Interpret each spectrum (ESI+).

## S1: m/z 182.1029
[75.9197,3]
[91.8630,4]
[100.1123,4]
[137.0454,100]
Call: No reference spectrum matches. Formula: undetermined. Mass differences fit C2H7N to 137.0454. Fragments with one fitting formula: 137.0454 C5H5N4O+. Eluted at 2.5 min. Collision energy 35.

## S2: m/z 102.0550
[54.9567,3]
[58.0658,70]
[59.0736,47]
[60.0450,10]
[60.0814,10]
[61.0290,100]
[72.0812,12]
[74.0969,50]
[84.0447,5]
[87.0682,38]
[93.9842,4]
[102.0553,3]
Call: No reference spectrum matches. Formula: undetermined. Mass differences fit CO2 to 58.0658. Fragments with one fitting formula: 84.0447 C4H6NO+. Eluted at 3.0 min. Collision energy 35.

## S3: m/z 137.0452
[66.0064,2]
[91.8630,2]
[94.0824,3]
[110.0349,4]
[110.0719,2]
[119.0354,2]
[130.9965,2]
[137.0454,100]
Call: Tentatively Allopurinol, Oc1ncnc2n[nH]cc12 (C5H4N4O, [M+H]+). Eluted at 2.8 min. Collision energy 35.

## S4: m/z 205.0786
[61.9699,3]
[66.9247,2]
[91.8616,3]
[104.1071,3]
[115.1252,2]
[121.9088,2]
[163.0319,5] <C8H7N2S+ (C3H6 lost)>
[164.0397,65] <C8H8N2S+•>
[176.1985,2]
[205.0788,100] <precursor>
Call: Likely formula C11H12N2S ([M+H]+, ion C11H13N2S+). This scan alone may not settle the call. Eluted at 2.5 min. Collision energy 35.
Possible structures for C11H12N2S [M+H]+ (probability): 0.19 1-methyl-2-prop-2-enylsulfanylbenzimidazole, C=CCSc1nc2ccccc2n1C | 0.81 not listed

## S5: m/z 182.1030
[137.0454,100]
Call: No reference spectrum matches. Formula: undetermined. Mass differences fit C2H7N to 137.0454. Fragments with one fitting formula: 137.0454 C5H5N4O+. Eluted at 2.7 min. Collision energy 35.

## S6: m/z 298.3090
[57.0705,11] <C4H9+>
[60.0814,29] <C3H10N+>
[67.0548,5] <C5H7+>
[69.0704,5] <C5H9+>
[71.0497,5] <C4H7O+>
[71.0861,10] <C5H11+>
[81.0702,8] <C6H9+>
[83.0858,4] <C6H11+>
[85.1017,6] <C6H13+>
[87.0443,3]
[95.0857,10] <C7H11+>
[97.1014,3] <C7H13+>
[239.2361,12] <C16H31O+ (C3H9N lost)>
[298.3094,100] <precursor>
Call: Likely formula C19H40NO ([M]+, ion C19H40NO+). Eluted at 2.7 min. Collision energy 35.
Possible structures for C19H40NO [M]+ (probability): 0.15 CCCCCCCCCCCCC(=O)CCC[N+](C)(C)C (in silico) | 0.05 trimethyl(5-oxohexadecyl)azanium, CCCCCCCCCCCC(=O)CCCC[N+](C)(C)C | 0.80 not listed

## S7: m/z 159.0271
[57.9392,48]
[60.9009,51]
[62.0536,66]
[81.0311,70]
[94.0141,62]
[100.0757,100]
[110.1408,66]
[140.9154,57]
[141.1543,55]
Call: Composition C5H4N4NaO+; not identified further. This ion alone may not settle the call. Much of the strong signal is not assigned to this ion. Eluted at 2.8 min. Collision energy 35.

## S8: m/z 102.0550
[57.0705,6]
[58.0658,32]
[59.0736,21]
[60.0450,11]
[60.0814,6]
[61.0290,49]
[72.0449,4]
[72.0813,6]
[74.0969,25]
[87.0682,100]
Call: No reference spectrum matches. Formula: undetermined. Mass differences fit C2H2O to 60.0450, CO2 to 58.0658. Eluted at 3.2 min. Collision energy 35.

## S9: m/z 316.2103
[62.0607,5] <C2H8NO+>
[81.0703,10] <C6H9+>
[84.0811,5] <C5H10N+>
[91.8629,8]
[102.0915,100] <C5H12NO+>
[115.0390,5] <C5H7O3+>
[123.1168,13] <C9H15+ (C7H15NO5 lost)>
[158.9318,3]
[176.0912,4]
[216.1231,3]
[316.2109,28] <precursor>
Call: Likely formula C16H29NO5 ([M+H]+, ion C16H30NO5+). Eluted at 2.7 min. Collision energy 35.
Possible structures for C16H29NO5 [M+H]+ (probability): 0.11 COC(=O)CCC(=O)OCCN1C(C)(C)CC(O)CC1(C)C | 0.03 CC1(C)CC(OC(=O)CCCC(=O)O)CC(C)(C)N1CCO (in silico) | 0.03 COC(=O)CCC(=O)OC1CC(C)(C)N(CCO)C(C)(C)C1 (in silico) | 0.83 not listed

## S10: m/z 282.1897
[60.0814,3]
[87.0443,5] <C4H7O2+ (C8H21NO4 lost)>
[89.0600,100] <C4H9O2+ (C8H19NO4 lost)>
[93.9602,3]
[93.9633,3]
[130.0858,10]
[133.0855,37] <C6H13O3+ (C6H15NO3 lost)>
[177.1116,26] <C8H17O4+ (C4H11NO2 lost)>
[265.1637,7] <C12H25O6+ (NH3 lost)>
[282.1901,97] <precursor>
Call: Likely 18-Crown-6, C1COCCOCCOCCOCCOCCO1 (C12H24O6, [M+NH4]+). Class: Organooxygen compounds. Eluted at 2.5 min. Collision energy 35.
Possible structures for C12H24O6 [M+NH4]+ (probability): 0.78 18-Crown-6, C1COCCOCCOCCOCCOCCO1 | 0.22 not listed

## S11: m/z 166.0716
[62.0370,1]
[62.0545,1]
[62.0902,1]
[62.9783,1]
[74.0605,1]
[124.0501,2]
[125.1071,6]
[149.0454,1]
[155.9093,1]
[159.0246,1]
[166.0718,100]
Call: Composition C6H8N5O+; not identified further. This scan alone may not settle the call. Eluted at 2.9 min. Collision energy 35.

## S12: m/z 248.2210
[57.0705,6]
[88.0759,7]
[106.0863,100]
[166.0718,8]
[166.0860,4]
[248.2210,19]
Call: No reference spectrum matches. Ranked ion formulas (unconfirmed): C13H30NO3+ 0.43. Fragments with one fitting formula: 106.0863 C4H12NO2+, 88.0759 C4H10NO+. Eluted at 3.1 min. Collision energy 35.

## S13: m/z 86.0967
[56.0501,5] <C3H6N+ (C2H6 lost)>
[71.0735,65]
[86.0968,100] <precursor>
Call: Best ion formula, uncertain: C5H12N+. Eluted at 2.8 min. Collision energy 35.
Possible structures (probability): 0.17 n,n,n-trimethylethenaminium, C=C[N+](C)(C)C as [M]+ | 0.07 diethyl(methanidylidene)azanium, [CH-]=[N+](CC)CC as [M+H]+ | 0.03 N-ethenyl-N-methylethanamine, C=CN(C)CC as [M+H]+ | 0.73 not listed

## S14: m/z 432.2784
[62.0476,8]
[87.0444,12] <C4H7O2+>
[89.0601,100] <C4H9O2+>
[119.0854,7] <C9H11+>
[130.0858,14]
[133.0856,64] <C6H13O3+>
[159.0654,9] <C7H11O4+>
[177.1118,21] <C8H17O4+>
[221.1377,16] <C10H21O5+>
[248.2166,8]
[395.9540,8]
[396.9041,7]
[406.8562,7]
[415.2520,35]
Call: Likely Nonaethylene glycol, OCCOCCOCCOCCOCCOCCOCCOCCOCCO (C18H38O10, [M+NH4]+). Class: Organooxygen compounds. Eluted at 2.5 min. Collision energy 35.
Possible structures for C18H38O10 [M+NH4]+ (probability): 0.84 Nonaethylene glycol, OCCOCCOCCOCCOCCOCCOCCOCCOCCO | 0.16 not listed

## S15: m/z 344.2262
[54.8978,12]
[61.9189,9]
[62.0557,10]
[89.0600,100] <C4H9O2+>
[91.8626,23]
[93.9569,10]
[94.0359,11]
[130.1199,11]
[133.0857,53] <C6H13O3+>
[302.2665,11]
[327.1996,43]
[327.3635,12]
[336.3423,10]
[337.7388,9]
Call: Tentatively heptaethylene glycol, OCCOCCOCCOCCOCCOCCOCCO (C14H30O8, [M+NH4]+). Eluted at 2.9 min. Collision energy 35.
Possible structures for C14H30O8 [M+NH4]+ (probability): 0.67 heptaethylene glycol, OCCOCCOCCOCCOCCOCCOCCO | 0.33 not listed

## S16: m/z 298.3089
[57.0704,6] <C4H9+>
[60.0814,8] <C3H10N+>
[71.0860,2] <C5H11+>
[81.0280,2]
[81.0701,3] <C6H9+>
[85.1013,2] <C6H13+>
[87.0443,2]
[91.8621,2]
[95.0857,4] <C7H11+>
[109.1012,2] <C8H13+ (C11H27NO lost)>
[159.1229,2]
[232.8811,1]
[239.2359,13] <C16H31O+ (C3H9N lost)>
[298.3093,100] <precursor>
Call: Likely formula C19H40NO ([M]+, ion C19H40NO+). Eluted at 2.9 min. Collision energy 35.
Possible structures for C19H40NO [M]+ (probability): 0.15 CCCCCCCCCCCCC(=O)CCC[N+](C)(C)C (in silico) | 0.05 trimethyl(5-oxohexadecyl)azanium, CCCCCCCCCCCC(=O)CCCC[N+](C)(C)C | 0.80 not listed

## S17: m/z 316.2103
[58.0657,6] <C3H8N+>
[62.0606,5] <C2H8NO+>
[81.0702,8] <C6H9+>
[91.8636,6]
[102.0915,88] <C5H12NO+>
[115.0389,9] <C5H7O3+>
[123.1166,20] <C9H15+ (C7H15NO5 lost)>
[159.0644,6] <C7H11O4+ (C9H19NO lost)>
[169.0695,5]
[191.0278,6]
[195.8931,5]
[216.1229,10] <C10H18NO4+ (C6H12O lost)>
[316.2110,100] <precursor>
Call: Likely formula C16H29NO5 ([M+H]+, ion C16H30NO5+). Eluted at 2.9 min. Collision energy 35.
Possible structures for C16H29NO5 [M+H]+ (probability): 0.11 COC(=O)CCC(=O)OCCN1C(C)(C)CC(O)CC1(C)C | 0.03 CC1(C)CC(OC(=O)CCCC(=O)O)CC(C)(C)N1CCO (in silico) | 0.03 COC(=O)CCC(=O)OC1CC(C)(C)N(CCO)C(C)(C)C1 (in silico) | 0.83 not listed

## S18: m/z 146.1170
[60.0814,7] <C3H10N+ (C4H6O2 lost)>
[81.0461,4]
[87.0444,100] <C4H7O2+ (C3H9N lost)>
[91.8628,13]
[110.9913,4]
[123.9641,6]
[146.1171,23] <precursor>
Call: Tentatively Acetylcholine, CC(=O)OCC[N+](C)(C)C or a related isomer (C7H16NO2, [M]+). Class: Organonitrogen compounds. Eluted at 3.0 min. Collision energy 35.
Possible structures for C7H16NO2 [M]+ (probability): 0.35 Acetylcholine, CC(=O)OCC[N+](C)(C)C | 0.05 Deoxycarnitine, C[N+](C)(C)CCCC(=O)O | 0.60 not listed

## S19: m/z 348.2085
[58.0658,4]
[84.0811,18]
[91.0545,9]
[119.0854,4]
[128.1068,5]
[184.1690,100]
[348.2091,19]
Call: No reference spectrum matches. Ranked ion formulas (unconfirmed): C19H30N3OS+ 0.67. Top candidate: [M+H]+ of C19H29N3OS. Under C19H30N3OS+: fragments: 184.1690 C11H22NO+, 128.1068 C7H14NO+, 91.0545 C7H7+, 84.0811 C5H10N+, 58.0658 C3H8N+. Eluted at 2.9 min. Collision energy 35.

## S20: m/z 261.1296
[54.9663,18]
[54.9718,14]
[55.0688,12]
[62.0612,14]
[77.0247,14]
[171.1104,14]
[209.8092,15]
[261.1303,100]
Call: Composition C10H22NaO6+; not identified further. This ion alone may not settle the call. Eluted at 2.5 min. Collision energy 35.

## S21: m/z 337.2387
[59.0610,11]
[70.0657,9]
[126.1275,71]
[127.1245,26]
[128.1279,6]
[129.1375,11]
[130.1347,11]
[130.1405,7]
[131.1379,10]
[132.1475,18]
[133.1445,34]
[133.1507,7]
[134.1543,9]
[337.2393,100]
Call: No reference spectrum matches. Formula: undetermined. Fragments with one fitting formula: 133.1445 C5H17N4+, 126.1275 C8H16N+. Eluted at 2.6 min. Collision energy 35.

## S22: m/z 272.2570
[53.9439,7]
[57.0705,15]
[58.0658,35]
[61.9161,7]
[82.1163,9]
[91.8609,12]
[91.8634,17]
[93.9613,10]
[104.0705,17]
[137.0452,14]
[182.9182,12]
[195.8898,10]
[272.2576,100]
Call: Best ion formula, uncertain: C16H34NO2+. Eluted at 2.7 min. Collision energy 35.

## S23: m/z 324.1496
[91.8612,9]
[91.8643,4]
[201.0459,7] <C12H10OP+ (C8H13N lost)>
[219.0562,27]
[279.0923,100] <C18H16OP+ (C2H7N lost)>
Call: Best ion formula, uncertain: C20H23NOP+. Eluted at 2.8 min. Collision energy 35.

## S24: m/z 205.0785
[56.0358,3]
[62.0452,4]
[62.0578,4]
[66.8926,4]
[91.8621,14]
[158.9699,5]
[164.0398,100] <C8H8N2S+•>
[205.0788,71] <precursor>
Call: Composition C11H13N2S+; not identified further. This scan alone may not settle the call. Eluted at 2.7 min. Collision energy 35.

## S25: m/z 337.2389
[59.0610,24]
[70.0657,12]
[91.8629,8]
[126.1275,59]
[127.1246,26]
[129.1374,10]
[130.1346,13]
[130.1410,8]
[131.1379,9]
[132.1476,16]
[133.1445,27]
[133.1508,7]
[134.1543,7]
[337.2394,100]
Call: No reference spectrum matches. Formula: undetermined. Fragments with one fitting formula: 133.1445 C5H17N4+, 126.1275 C8H16N+. Eluted at 2.9 min. Collision energy 35.

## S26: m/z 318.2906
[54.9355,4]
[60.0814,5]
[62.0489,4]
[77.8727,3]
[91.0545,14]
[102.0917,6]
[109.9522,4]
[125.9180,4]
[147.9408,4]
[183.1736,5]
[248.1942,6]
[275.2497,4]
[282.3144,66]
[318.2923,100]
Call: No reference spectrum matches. Formula: undetermined. Mass differences fit HCl to 282.3144. Fragments with one fitting formula: 102.0917 C5H12NO+, 91.0545 C7H7+. Eluted at 2.6 min. Collision energy 35.

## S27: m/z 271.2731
[57.0705,4]
[58.0658,11] <C3H8N+>
[72.0813,5] <C4H10N+ (C12H25NO lost)>
[95.0857,3]
[230.2472,9] <C14H32NO+ (C2H3N lost)>
[240.2313,100] <C15H30NO+ (CH5N lost)>
[254.2466,13]
[271.2734,52] <precursor>
Call: Tentatively N-[3-(methylamino)propyl]dodecanamide, CCCCCCCCCCCC(=O)NCCCNC or a related isomer (C16H34N2O, [M+H]+). Eluted at 3.2 min. Collision energy 35.
Possible structures for C16H34N2O [M+H]+ (probability): 0.64 N-[3-(methylamino)propyl]dodecanamide, CCCCCCCCCCCC(=O)NCCCNC | 0.36 not listed

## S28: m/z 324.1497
[201.0456,4] <C12H10OP+ (C8H13N lost)>
[219.0563,20]
[279.0923,100] <C18H16OP+ (C2H7N lost)>
Call: Best ion formula, uncertain: C20H23NOP+. Eluted at 3.2 min. Collision energy 35.

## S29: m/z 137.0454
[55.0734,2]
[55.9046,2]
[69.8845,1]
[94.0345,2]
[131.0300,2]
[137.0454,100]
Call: Composition C5H5N4O+; not identified further. May be an in-source fragment. Eluted at 2.6 min. Collision energy 35.

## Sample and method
Instrument: Thermo Q Exactive Orbitrap
Study design: Retinal metabolite changes in transgenic Xenopus laevis after optic nerve crush injury, compared with sham surgery and uninjured contralateral controls. Retinas were sampled 12 and 27 days after injury, with pooled retinas per sample.
Sample: run type: pooled QC; chromatography: HILIC; Thermo Accucore Amide HILIC (150 x 2.1mm, 2.6um); material: Eye tissue
Title: Metabolomic analysis of Axon Regeneration in Xenopus laevis Retina
